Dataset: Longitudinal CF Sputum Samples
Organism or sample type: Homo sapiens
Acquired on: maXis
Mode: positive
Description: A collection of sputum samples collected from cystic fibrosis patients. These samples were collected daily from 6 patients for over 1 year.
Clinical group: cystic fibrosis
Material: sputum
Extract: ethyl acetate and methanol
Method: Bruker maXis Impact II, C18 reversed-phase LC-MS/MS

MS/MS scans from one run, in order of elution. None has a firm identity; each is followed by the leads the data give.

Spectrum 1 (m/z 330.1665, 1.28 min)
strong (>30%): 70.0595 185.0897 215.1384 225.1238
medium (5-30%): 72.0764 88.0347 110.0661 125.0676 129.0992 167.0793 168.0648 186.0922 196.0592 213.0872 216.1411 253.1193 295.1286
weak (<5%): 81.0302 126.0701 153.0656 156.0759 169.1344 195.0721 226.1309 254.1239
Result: Ion formula probably C14H24N3O6+. Another ion of the same compound would help confirm this.

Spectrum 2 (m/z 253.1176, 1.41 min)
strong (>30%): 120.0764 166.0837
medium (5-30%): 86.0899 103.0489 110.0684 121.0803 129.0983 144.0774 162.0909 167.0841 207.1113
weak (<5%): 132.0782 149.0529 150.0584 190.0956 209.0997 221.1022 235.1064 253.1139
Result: Ion formula C12H17N2O4+; adduct and structure open. Much of the strong signal is not assigned to this ion.

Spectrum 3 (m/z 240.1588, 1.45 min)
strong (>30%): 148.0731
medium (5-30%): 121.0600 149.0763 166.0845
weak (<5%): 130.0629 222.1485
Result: Ion formula probably C13H22NO3+. Another ion of the same compound would help confirm this. Much of the strong signal is not assigned to this ion.

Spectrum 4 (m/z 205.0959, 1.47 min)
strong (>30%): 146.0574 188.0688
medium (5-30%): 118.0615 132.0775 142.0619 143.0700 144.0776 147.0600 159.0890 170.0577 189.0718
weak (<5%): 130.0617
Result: Precursor loses NH3 to 188.0688, H2O + NH3 to 170.0577, CH2O2 to 159.0890. Small ions: 143.0700 C7H11O3+. Formula: undetermined. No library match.

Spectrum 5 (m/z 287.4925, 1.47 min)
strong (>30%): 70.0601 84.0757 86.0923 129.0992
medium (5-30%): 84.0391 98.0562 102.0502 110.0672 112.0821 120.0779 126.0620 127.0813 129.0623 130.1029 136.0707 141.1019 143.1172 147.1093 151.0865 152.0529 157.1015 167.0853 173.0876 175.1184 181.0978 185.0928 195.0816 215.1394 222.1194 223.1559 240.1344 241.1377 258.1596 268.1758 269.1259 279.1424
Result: Formula: undetermined. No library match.

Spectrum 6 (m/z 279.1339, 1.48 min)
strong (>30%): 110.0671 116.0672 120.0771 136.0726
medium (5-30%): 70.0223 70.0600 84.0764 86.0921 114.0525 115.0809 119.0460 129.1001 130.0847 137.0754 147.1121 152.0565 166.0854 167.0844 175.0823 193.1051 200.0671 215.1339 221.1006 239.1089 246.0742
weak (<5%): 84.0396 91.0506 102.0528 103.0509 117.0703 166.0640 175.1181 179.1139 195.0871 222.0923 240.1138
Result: Tentatively tyrosyl-proline, NC(Cc1ccc(O)cc1)C(=O)N1CCCC1C(=O)O or a related isomer (C14H18N2O4, [M+H]+).

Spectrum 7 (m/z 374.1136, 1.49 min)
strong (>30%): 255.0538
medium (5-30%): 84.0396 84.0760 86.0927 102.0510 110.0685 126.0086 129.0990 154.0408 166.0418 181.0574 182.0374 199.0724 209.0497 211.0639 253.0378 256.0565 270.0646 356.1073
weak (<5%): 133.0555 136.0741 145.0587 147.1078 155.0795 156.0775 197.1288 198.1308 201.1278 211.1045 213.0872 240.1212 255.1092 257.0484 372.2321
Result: [M+H]+ of C13H19N5O6S; best candidate, uncertain: CC(N)C(NC(=O)C(=NOC(C)(C)C(=O)O)c1csc(N)n1)C(=O)O. Estimated probability 0.50.
Chance of each structure for C13H19N5O6S [M+H]+: 50% CC(N)C(NC(=O)C(=NOC(C)(C)C(=O)O)c1csc(N)n1)C(=O)O; 50% other
Fragment ions: 182.0374 = C7H8N3OS+; 211.0639 = C8H11N4OS+; 253.0378 = C9H9N4O3S+; 255.0538 = C9H11N4O3S+; 257.0484 = C12H9N4OS+; 270.0646 = C9H12N5O3S+

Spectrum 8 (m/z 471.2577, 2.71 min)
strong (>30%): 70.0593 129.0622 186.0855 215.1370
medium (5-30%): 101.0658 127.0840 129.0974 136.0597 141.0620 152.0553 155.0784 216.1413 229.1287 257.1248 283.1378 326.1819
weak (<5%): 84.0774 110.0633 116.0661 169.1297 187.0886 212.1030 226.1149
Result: Likely formula C20H34N6O7 ([M+H]+, ion C20H35N6O7+). Likely class: Polypeptides. Estimated probability 0.77.
Fragment ions: 136.0597 = C4H10NO4+; 212.1030 = C9H14N3O3+; 229.1287 = C9H17N4O3+; 326.1819 = C14H24N5O4+

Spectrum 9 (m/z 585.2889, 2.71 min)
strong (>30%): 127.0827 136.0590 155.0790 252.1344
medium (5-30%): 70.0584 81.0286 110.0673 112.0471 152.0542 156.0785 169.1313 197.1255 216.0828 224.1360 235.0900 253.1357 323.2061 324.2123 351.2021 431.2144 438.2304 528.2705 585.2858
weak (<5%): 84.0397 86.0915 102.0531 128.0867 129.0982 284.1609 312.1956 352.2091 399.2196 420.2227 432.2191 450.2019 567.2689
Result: Likely formula C25H40N6O10 ([M+H]+, ion C25H41N6O10+). Estimated probability 0.73.
Chance of each structure for C25H40N6O10 [M+H]+: 18% CC(C)C(NC(=O)C1CCCN1C(=O)C1CCCN1C(=O)CN)C(=O)NC(CO)C(=O)NC(CCC(=O)O)C(=O)O (in silico); 82% other
Fragment ions: 152.0542 = C4H10NO5+; 155.0790 = C5H9N5O+•; 216.0828 = C4H14N3O7+; 252.1344 = C12H18N3O3+; 351.2021 = C17H27N4O4+; 585.2858 = C25H41N6O10+ (precursor)

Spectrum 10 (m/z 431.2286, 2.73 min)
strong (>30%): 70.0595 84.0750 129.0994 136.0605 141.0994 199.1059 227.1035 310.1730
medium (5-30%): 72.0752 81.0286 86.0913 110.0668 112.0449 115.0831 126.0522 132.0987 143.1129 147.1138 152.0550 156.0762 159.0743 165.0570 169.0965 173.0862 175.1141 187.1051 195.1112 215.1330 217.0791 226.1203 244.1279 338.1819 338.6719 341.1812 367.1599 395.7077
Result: Small ions: 169.0965 C8H13N2O2+, 156.0762 C6H10N3O2+. Formula: undetermined. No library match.

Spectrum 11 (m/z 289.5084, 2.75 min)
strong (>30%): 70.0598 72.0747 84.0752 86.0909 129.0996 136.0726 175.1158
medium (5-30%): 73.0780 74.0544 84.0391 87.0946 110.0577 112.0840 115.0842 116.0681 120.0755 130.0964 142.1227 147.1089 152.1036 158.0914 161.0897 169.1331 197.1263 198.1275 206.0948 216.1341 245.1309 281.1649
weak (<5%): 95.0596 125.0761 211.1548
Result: Formula: undetermined. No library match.

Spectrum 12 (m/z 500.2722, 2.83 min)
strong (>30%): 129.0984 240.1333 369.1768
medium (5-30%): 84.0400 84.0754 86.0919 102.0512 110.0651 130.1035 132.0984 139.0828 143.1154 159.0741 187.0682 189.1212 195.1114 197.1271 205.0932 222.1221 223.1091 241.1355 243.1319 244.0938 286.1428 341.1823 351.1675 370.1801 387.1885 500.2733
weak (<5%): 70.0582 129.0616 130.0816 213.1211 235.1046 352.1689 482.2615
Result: Ion formula C22H38N5O8+; adduct and structure open. Likely class: Polypeptides. This scan alone may not settle the call. Estimated probability 0.96.
Fragment ions: 195.1114 = C10H15N2O2+; 197.1271 = C10H17N2O2+; 205.0932 = C6H13N4O4+; 222.1221 = C11H16N3O2+; 240.1333 = C11H18N3O3+; 243.1319 = C9H17N5O3+•; 369.1768 = C16H25N4O6+; 482.2615 = C22H36N5O7+ (H2O lost); 500.2733 = C22H38N5O8+ (precursor)

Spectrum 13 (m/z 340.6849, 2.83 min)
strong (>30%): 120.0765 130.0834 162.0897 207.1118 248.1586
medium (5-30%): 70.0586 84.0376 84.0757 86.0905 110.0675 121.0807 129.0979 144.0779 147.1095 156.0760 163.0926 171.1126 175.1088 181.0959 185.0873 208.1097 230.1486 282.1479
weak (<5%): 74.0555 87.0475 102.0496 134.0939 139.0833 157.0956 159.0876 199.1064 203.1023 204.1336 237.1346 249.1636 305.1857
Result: Formula: undetermined. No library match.

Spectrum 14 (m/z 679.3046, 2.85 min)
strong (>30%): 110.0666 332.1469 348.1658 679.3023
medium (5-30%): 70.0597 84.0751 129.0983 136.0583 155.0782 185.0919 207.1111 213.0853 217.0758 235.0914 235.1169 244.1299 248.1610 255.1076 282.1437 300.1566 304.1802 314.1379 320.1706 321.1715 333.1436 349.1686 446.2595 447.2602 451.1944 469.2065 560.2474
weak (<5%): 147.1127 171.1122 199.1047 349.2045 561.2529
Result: Ion formula probably C29H43N8O11+. Estimated probability 0.65.
Chance of each structure for C29H42N8O11 [M+H]+: 11% CC(C)C(NC(=O)C1CCC(=O)N1)C(=O)NC(Cc1cnc[nH]1)C(=O)N1CCCC1C(=O)NC(CC(=O)O)C(=O)NC(C(=O)O)C(C)O (in silico); 89% other
Fragment ions: 147.1127 = C6H15N2O2+; 171.1122 = C8H15N2O2+; 185.0919 = C8H13N2O3+; 207.1111 = C9H13N5O+•; 213.0853 = C7H11N5O3+•; 217.0758 = C15H9N2+; 235.0914 = C8H15N2O6+; 235.1169 = C10H19O6+; 244.1299 = C11H14N7+; 248.1610 = C11H18N7+; 282.1437 = C13H20N3O4+; 300.1566 = C14H18N7O+; 304.1802 = C20H22N3+; 348.1658 = C16H22N5O4+; 679.3023 = C29H43N8O11+ (precursor)

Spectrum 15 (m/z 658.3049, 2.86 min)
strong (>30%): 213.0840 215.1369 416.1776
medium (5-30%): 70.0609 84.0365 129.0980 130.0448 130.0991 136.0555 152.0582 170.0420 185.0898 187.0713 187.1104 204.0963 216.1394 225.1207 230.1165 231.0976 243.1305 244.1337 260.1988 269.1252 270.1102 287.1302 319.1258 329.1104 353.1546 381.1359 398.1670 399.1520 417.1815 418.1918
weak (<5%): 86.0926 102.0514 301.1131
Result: Tentatively CC(C)CC(NC(=O)C(N)CCC(=O)O)C(=O)N1CCCC1C(=O)NC(CC(=O)O)C(=O)NCC(=O)NC(CCC(N)=O)C(=O)O or a related isomer (C27H43N7O12, [M+H]+). Likely class: Polypeptides. Estimated probability 0.51.
Chance of each structure for C27H43N7O12 [M+H]+: 13% CC(C)CC(NC(=O)C(N)CCC(=O)O)C(=O)N1CCCC1C(=O)NC(CC(=O)O)C(=O)NCC(=O)NC(CCC(N)=O)C(=O)O; 6% CCC(C)C(NC(=O)C(N)CCC(=O)O)C(=O)N1CCCC1C(=O)NC(CC(=O)O)C(=O)NCC(=O)NC(CCC(N)=O)C(=O)O (in silico); 81% other
Fragment ions: 185.0898 = C6H11N5O2+•; 187.1104 = C13H15O+; 230.1165 = C14H16NO2+; 270.1102 = C14H14N4O2+•; 287.1302 = C6H19N6O7+; 381.1359 = C11H21N6O9+; 398.1670 = C16H24N5O7+; 399.1520 = C18H25NO9+•

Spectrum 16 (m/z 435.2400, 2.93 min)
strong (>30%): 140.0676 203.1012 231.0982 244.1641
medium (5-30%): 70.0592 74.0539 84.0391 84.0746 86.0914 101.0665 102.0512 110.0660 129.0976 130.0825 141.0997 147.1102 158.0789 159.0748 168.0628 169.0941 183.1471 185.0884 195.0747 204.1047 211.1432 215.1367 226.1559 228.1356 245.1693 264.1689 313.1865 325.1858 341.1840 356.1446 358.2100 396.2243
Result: Likely magnesium adduct ion: MgC15H38N3O8Na+. Estimated probability 0.59.
